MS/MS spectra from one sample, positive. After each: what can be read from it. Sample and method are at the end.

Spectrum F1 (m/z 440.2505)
156.077 <100.0> (C6H10N3O2+)
144.102 <43.3> (C7H14NO2+)
110.072 <26.9> (C5H8N3+)
70.066 <24.4> (C4H8N+)
269.162 <16.8> (C12H21N4O3+)
195.113 <16.1> (C10H15N2O2+)
293.188 <13.5> (C16H25N2O3+)
270.145 <12.0> (C12H20N3O4+)
422.207 <10.2>
201.124 <9.5> (C9H17N2O3+)
248.104 <9.0> (C12H14N3O3+)
173.093 <8.9> (C7H13N2O3+)
257.187 <7.7> (C13H25N2O3+)
290.114 <7.5>
116.071 <7.0> (C5H10NO2+)
86.097 <6.8> (C5H12N+)
227.103 <6.1>
245.113 <5.5>
Annotation: Ion C20H34N5O6+, likely [M+H]+ of C20H33N5O6; structure open. Confidence 0.82. It comes off at 353 s.

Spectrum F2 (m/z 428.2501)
70.066 <100.0> (C4H8N+)
72.082 <65.6> (C4H10N+)
169.098 <59.3> (C8H13N2O2+)
171.150 <45.6> (C9H19N2O+)
86.097 <43.8> (C5H12N+)
199.145 <39.6> (C10H19N2O2+)
187.108 <36.7> (C8H15N2O3+)
213.088 <34.7> (C9H13N2O4+)
147.077 <32.9> (C5H11N2O3+)
110.072 <30.6> (C5H8N3+)
116.071 <30.4> (C5H10NO2+)
230.115 <28.5> (C9H16N3O4+)
195.077 <28.1> (C9H11N2O3+)
188.112 <24.7>
410.196 <18.1>
84.082 <17.0> (C5H10N+)
212.104 <16.2> (C9H14N3O3+)
219.098 <16.1> (C8H15N2O5+)
Annotation: Ion C19H34N5O6+, likely [M+H]+ of C19H33N5O6; structure open. Confidence 0.82. It comes off at 352 s.

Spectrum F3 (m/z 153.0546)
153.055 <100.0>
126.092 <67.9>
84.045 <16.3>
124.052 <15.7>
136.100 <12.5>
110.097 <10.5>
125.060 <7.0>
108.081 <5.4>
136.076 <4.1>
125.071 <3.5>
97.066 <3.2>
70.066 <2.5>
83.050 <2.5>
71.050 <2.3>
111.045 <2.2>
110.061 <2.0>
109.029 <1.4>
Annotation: Best ion formula, uncertain: C8H9O3+. It comes off at 354 s.

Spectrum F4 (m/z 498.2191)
276.145 <100.0> (C12H22NO6+)
258.135 <64.4> (C12H20NO5+)
70.066 <46.7> (C4H8N+)
230.140 <28.3> (C11H20NO4+)
210.113 <28.0> (C11H16NO3+)
144.102 <25.8> (C7H14NO2+)
110.072 <24.0>
86.097 <22.7> (C5H12N+)
480.218 <22.4>
127.040 <21.7> (C6H7O3+)
132.103 <16.7> (C6H14NO2+)
156.077 <16.5>
85.029 <15.4> (C4H5O2+)
97.029 <15.3> (C5H5O2+)
88.040 <14.9> (C3H6NO2+)
414.166 <14.0>
318.155 <13.2>
81.034 <12.7> (C5H5O+)
Annotation: Best ion formula, uncertain: C20H36NO13+. Confidence 0.64. It comes off at 351 s.

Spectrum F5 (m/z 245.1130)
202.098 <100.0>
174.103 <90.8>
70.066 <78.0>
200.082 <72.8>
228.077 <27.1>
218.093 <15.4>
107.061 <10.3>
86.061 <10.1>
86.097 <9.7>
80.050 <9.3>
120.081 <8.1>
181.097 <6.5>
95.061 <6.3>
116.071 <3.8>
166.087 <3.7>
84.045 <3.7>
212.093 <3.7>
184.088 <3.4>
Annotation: Ion C10H17N2O5+, likely [M+H]+ of C10H16N2O5; structure open. Some main peaks are unassigned, so the spectrum may be mixed. It comes off at 352 s.

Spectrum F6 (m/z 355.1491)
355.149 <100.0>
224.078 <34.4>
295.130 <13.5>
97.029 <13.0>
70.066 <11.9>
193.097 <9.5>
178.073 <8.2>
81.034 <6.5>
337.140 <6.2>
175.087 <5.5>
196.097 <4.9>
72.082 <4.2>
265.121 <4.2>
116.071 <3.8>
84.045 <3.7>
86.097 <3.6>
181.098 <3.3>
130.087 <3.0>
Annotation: Neutral losses: H2O to 337.140, C2H4O2 to 295.130, C6H10O5 to 193.097, C6H12O6 to 175.087. Formula candidates: C16H23N2O7+ (86% of fragment height). The first would be C16H22N2O7 as [M+H]+. If C16H23N2O7+: assigned ions: 337.140 C16H21N2O6+, 295.130 C14H19N2O5+, 224.078 C7H14NO7+, 196.097 C10H14NO3+, 193.097 C10H13N2O2+, 181.098 C9H13N2O2+, 178.073 C6H12NO5+, 175.087 C10H11N2O+, 130.087 C6H12NO2+, 116.071 C5H10NO2+, 97.029 C5H5O2+, 86.097 C5H12N+, 84.045 C4H6NO+, 81.034 C5H5O+, 72.082 C4H10N+, 70.066 C4H8N+. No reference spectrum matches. It comes off at 353 s.

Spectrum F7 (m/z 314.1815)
314.184 <100.0> (precursor)
255.135 <63.6> (C12H19N2O4+ (CH5N3 lost))
297.157 <14.7> (C13H21N4O4+ (NH3 lost))
254.151 <7.4> (C12H20N3O3+ (CH4N2O lost))
86.097 <6.8> (C5H12N+)
70.065 <6.3> (C4H8N+)
297.068 <6.0>
227.140 <5.6> (C11H19N2O3+ (C2H5N3O lost))
296.115 <4.8>
72.081 <3.8> (C4H10N+)
221.129 <3.5> (C12H17N2O2+ (CH7N3O2 lost))
226.072 <3.2>
81.034 <3.0> (C5H5O+)
267.135 <2.7>
185.166 <2.7> (C10H21N2O+)
156.077 <2.6> (C6H10N3O2+)
256.137 <2.5>
198.076 <2.5>
Annotation: Best ion formula, uncertain: C13H24N5O4+. Confidence 0.82. It comes off at 353 s.

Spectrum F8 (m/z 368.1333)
368.134 <100.0> (precursor)
70.066 <18.7> (C4H8N+)
156.077 <17.7>
350.121 <15.2>
110.072 <15.1>
178.087 <14.4> (C10H12NO2+)
206.082 <14.3> (C11H12NO3+)
322.130 <11.9> (C16H20NO6+ (CH2O2 lost))
86.097 <11.8> (C5H12N+)
125.048 <11.6> (C6H7NO2+•)
128.071 <11.2> (C6H10NO2+)
188.071 <10.7> (C11H10NO2+)
72.082 <10.0> (C4H10N+)
165.055 <9.6> (C9H9O3+)
195.150 <8.9>
84.045 <8.6> (C4H6NO+)
136.076 <7.9> (C8H10NO+)
336.145 <7.6>
Annotation: Best ion formula, uncertain: C17H22NO8+. The call may need more than this one scan. Confidence 0.59. It comes off at 354 s.

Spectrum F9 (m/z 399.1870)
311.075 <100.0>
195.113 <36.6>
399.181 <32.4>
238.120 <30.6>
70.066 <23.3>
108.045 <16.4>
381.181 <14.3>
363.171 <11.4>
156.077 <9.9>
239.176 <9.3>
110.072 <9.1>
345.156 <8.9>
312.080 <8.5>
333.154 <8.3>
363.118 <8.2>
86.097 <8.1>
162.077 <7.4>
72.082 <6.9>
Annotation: By mass alone: 162.077 C6H12NO4+, 156.077 C6H10N3O2+, 110.072 C5H8N3+, 108.045 C6H6NO+, 86.097 C5H12N+, 72.082 C4H10N+, 70.066 C4H8N+. No formula scored well. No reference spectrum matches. It comes off at 352 s.

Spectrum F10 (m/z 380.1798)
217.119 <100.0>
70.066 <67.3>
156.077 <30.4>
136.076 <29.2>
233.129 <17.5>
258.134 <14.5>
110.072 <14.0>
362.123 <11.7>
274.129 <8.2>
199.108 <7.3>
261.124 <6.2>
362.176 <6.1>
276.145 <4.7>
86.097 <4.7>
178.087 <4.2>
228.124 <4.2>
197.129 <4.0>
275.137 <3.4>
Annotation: By mass alone: 156.077 C6H10N3O2+, 136.076 C8H10NO+, 110.072 C5H8N3+, 70.066 C4H8N+. No formula scored well. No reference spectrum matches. It comes off at 353 s.

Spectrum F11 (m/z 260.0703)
86.097 <100.0> (C5H12N+)
214.068 <50.0>
260.074 <39.0> (precursor)
214.110 <36.1>
157.134 <30.8>
130.050 <16.7> (C5H8NO3+)
147.077 <13.3> (C5H11N2O3+)
242.084 <13.0>
162.035 <11.6> (C4H8N3O2S+ (C5H6O2 lost))
185.129 <10.1>
196.097 <9.6>
214.087 <9.0>
85.066 <9.0> (C5H9O+)
70.066 <8.5> (C4H8N+)
84.082 <8.3> (C5H10N+)
96.045 <6.4> (C5H6NO+)
232.154 <6.2>
143.118 <6.0>
Annotation: Ion C9H14N3O4S+, likely [M+H]+ of C9H13N3O4S; structure open. Confidence 0.70. It comes off at 354 s.

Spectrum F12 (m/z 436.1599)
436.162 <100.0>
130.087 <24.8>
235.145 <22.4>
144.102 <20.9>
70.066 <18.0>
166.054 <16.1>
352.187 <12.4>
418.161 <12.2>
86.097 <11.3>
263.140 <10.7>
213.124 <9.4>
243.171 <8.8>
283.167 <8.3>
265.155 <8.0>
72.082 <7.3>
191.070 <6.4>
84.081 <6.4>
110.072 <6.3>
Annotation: By mass alone: 144.102 C7H14NO2+, 130.087 C6H12NO2+, 110.072 C5H8N3+, 86.097 C5H12N+, 84.081 C5H10N+, 72.082 C4H10N+, 70.066 C4H8N+. No formula scored well. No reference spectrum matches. It comes off at 351 s.

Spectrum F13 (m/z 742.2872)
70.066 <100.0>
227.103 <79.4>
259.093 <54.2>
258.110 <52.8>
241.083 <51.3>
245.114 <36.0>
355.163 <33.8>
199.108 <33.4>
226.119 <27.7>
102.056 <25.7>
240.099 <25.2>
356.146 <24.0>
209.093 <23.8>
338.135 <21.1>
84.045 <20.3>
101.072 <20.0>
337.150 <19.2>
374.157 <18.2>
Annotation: By mass alone: 102.056 C4H8NO2+, 101.072 C4H9N2O+, 84.045 C4H6NO+, 70.066 C4H8N+. Formula candidates: C29H48N3O19+ (100% of fragment height). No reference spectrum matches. It comes off at 352 s.

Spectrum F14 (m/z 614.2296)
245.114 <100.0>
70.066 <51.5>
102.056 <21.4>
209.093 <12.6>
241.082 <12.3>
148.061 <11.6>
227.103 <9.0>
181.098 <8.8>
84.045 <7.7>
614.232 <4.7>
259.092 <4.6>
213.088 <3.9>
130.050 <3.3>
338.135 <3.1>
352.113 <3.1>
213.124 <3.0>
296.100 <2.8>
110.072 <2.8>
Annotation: By mass alone: 102.056 C4H8NO2+, 84.045 C4H6NO+, 70.066 C4H8N+. No formula scored well. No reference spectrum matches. It comes off at 353 s.

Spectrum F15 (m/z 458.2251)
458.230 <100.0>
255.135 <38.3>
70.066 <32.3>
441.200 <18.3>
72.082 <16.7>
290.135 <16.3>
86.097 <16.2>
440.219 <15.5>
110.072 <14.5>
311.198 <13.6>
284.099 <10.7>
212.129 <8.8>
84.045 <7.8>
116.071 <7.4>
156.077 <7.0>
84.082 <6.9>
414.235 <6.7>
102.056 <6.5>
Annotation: Neutral losses: NH3 to 441.200. By mass alone: 156.077 C6H10N3O2+, 116.071 C5H10NO2+, 110.072 C5H8N3+, 102.056 C4H8NO2+, 86.097 C5H12N+, 84.082 C5H10N+, 84.045 C4H6NO+, 72.082 C4H10N+, 70.066 C4H8N+. Formula candidates: C19H32N5O8+ (94% of fragment height). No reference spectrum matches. It comes off at 352 s.

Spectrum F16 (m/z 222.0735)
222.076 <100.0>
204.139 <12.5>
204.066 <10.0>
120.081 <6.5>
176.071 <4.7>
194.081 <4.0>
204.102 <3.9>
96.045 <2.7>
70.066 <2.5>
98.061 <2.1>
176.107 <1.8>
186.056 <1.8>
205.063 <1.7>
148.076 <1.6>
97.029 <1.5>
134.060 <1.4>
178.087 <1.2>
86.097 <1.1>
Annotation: By mass alone: 120.081 C8H10N+, 98.061 C5H8NO+, 97.029 C5H5O2+, 96.045 C5H6NO+, 86.097 C5H12N+, 70.066 C4H8N+. No formula scored well. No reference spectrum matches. It comes off at 354 s.

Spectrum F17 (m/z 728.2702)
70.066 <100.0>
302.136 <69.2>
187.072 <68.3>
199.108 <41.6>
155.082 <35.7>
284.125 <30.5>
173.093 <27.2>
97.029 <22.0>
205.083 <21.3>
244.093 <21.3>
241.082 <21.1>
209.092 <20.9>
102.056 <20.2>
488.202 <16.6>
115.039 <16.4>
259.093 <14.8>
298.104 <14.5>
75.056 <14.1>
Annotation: By mass alone: 173.093 C7H13N2O3+, 155.082 C7H11N2O2+, 115.039 C5H7O3+, 102.056 C4H8NO2+, 97.029 C5H5O2+, 70.066 C4H8N+. No formula scored well. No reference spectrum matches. It comes off at 354 s.

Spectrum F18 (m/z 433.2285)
86.097 <100.0> (C5H12N+)
269.114 <73.2> (C12H17N2O5+)
70.066 <61.8> (C4H8N+)
72.082 <54.3> (C4H10N+)
415.151 <51.3>
110.072 <43.2> (C5H8N3+)
355.129 <37.3>
201.088 <29.7> (C8H13N2O4+)
251.104 <24.9>
320.146 <22.2> (C12H22N3O7+)
216.124 <20.3> (C10H18NO4+)
397.142 <19.5>
116.071 <18.6> (C5H10NO2+)
173.093 <18.4> (C7H13N2O3+)
198.113 <18.1> (C10H16NO3+)
215.139 <16.8> (C10H19N2O3+)
178.099 <15.9> (C9H12N3O+)
389.193 <14.2> (C17H29N2O8+ (CH4N2 lost))
Annotation: Best ion formula, uncertain: C18H33N4O8+. A better scan would help confirm this. Confidence 0.77. It comes off at 352 s.
Possible structures for C18H32N4O8 [M+H]+ (probability): 0.28 O=C(O)CN1CCCN(CC(=O)O)CCN(CC(=O)O)CCCN(CC(=O)O)CC1; 0.03 Asp-Leu-Val-Ser, CC(C)CC(NC(=O)C(N)CC(=O)O)C(=O)NC(C(=O)NC(CO)C(=O)O)C(C)C; 0.69 not listed

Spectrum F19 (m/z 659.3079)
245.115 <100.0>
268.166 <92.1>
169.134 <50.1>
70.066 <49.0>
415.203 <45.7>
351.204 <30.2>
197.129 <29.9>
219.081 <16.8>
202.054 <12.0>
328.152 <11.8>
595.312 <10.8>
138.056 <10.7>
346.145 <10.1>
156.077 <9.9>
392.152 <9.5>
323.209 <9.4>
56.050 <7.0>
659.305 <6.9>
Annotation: By mass alone: 169.134 C9H17N2O+, 156.077 C6H10N3O2+, 138.056 C7H8NO2+, 70.066 C4H8N+. Formula candidates: C37H47N4O3S2+ (97% of fragment height). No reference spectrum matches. It comes off at 351 s.

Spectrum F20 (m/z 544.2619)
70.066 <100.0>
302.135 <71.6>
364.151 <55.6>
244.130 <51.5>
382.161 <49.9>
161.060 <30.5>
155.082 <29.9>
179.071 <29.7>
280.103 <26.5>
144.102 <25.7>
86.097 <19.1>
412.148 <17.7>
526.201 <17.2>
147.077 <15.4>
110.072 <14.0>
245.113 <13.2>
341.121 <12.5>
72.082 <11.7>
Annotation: By mass alone: 155.082 C7H11N2O2+, 147.077 C5H11N2O3+, 144.102 C7H14NO2+, 110.072 C5H8N3+, 86.097 C5H12N+, 72.082 C4H10N+, 70.066 C4H8N+. Formula candidates: C32H38N3O3S+ (89% of fragment height). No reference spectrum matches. It comes off at 353 s.

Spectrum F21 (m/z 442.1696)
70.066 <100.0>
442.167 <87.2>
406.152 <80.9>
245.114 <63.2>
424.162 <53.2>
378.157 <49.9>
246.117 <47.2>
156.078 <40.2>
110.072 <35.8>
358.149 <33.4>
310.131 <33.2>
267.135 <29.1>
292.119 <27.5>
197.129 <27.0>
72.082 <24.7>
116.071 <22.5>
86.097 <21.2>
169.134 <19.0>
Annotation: Neutral losses: H2O to 424.162. By mass alone: 156.078 C6H10N3O2+, 116.071 C5H10NO2+, 110.072 C5H8N3+, 72.082 C4H10N+, 70.066 C4H8N+. No formula scored well. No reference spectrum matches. It comes off at 353 s.

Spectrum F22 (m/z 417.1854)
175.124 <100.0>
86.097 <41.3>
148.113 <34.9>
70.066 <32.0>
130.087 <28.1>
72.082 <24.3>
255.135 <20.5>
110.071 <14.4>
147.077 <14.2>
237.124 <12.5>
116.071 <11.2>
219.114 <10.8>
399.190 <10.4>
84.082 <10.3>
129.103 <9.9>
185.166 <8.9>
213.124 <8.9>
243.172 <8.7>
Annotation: Neutral losses: C6H10O5 to 255.135, C6H12O6 to 237.124. By mass alone: 148.113 C10H14N+, 147.077 C5H11N2O3+, 130.087 C6H12NO2+, 129.103 C6H13N2O+, 116.071 C5H10NO2+, 110.071 C5H8N3+, 86.097 C5H12N+, 84.082 C5H10N+, 72.082 C4H10N+, 70.066 C4H8N+. Formula candidates: C18H29N2O9+ (85% of fragment height). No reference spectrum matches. It comes off at 352 s.

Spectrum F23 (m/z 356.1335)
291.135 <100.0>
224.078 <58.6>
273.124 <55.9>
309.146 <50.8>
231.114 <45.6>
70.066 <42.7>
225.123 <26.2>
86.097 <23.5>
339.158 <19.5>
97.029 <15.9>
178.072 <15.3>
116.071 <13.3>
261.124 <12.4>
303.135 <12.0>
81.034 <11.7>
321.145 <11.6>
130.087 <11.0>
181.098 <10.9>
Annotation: Best ion formula, uncertain: C16H22NO8+. This ion alone may not settle the call. Some main peaks are unassigned, so the spectrum may be mixed. It comes off at 354 s.

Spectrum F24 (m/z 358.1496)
358.150 <100.0> (precursor)
340.140 <33.2> (C16H22NO7+ (H2O lost))
70.066 <17.1> (C4H8N+)
183.150 <13.2>
292.139 <9.7>
274.128 <5.6>
310.149 <5.4>
86.097 <4.6> (C5H12N+)
232.117 <4.5>
211.145 <3.6>
261.145 <3.2>
196.097 <3.0> (C10H14NO3+)
322.126 <2.7>
245.113 <2.6>
214.107 <2.3>
144.102 <2.0> (C7H14NO2+)
226.105 <1.3>
226.130 <1.3>
Annotation: Best ion formula, uncertain: C16H24NO8+. This ion alone may not settle the call. Confidence 0.72. It comes off at 353 s.

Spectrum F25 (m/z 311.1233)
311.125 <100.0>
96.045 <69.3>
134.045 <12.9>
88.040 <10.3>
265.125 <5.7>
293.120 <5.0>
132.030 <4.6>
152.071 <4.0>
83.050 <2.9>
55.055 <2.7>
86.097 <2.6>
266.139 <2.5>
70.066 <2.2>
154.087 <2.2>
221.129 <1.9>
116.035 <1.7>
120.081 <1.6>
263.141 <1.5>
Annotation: By mass alone: 152.071 C8H10NO2+, 96.045 C5H6NO+, 88.040 C3H6NO2+. Formula candidates: C14H19N2O6+ (76% of fragment height). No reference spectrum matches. It comes off at 353 s.

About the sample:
Source given for the study: cereal vinegar sediment (food)
Mass spectrometer: Q Exactive HF-X
Preparation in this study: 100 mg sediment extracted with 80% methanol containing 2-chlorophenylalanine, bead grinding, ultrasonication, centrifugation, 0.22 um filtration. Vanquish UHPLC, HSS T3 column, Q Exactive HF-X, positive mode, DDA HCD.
Extract: 80% methanol
Material: cereal vinegar sediment
Method: positive mode, HSS T3, Q Exactive HF-X
Dataset: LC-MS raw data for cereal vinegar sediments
